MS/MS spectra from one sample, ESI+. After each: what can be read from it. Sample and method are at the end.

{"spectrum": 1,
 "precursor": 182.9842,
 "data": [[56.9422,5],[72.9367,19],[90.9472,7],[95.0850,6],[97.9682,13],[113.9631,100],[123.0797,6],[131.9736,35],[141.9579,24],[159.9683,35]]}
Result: Likely inorganic or metal-containing ion. RT = 8.3 min

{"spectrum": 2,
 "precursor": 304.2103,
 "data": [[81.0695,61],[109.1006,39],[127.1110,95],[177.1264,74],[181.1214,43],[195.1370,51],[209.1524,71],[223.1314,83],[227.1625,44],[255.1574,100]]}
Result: Fragments: 255.1574 C14H23O4+, 127.1110 C8H15O+. Ion formula probably C15H30NO5+. RT = 8.4 min

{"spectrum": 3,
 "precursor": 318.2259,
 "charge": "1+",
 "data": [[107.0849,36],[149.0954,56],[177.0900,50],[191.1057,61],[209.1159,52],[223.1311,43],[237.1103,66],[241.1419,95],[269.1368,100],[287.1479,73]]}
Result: C16H32NO5+; most likely C16H28O5 as [M+NH4]+. No structure assigned. A better scan would help confirm this. RT = 8.4 min

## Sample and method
Source given for the study: environmental samples
Extract: PPL solid-phase extraction
Method: laboratory 30
Material: algae extract 15% in marine DOM
Project: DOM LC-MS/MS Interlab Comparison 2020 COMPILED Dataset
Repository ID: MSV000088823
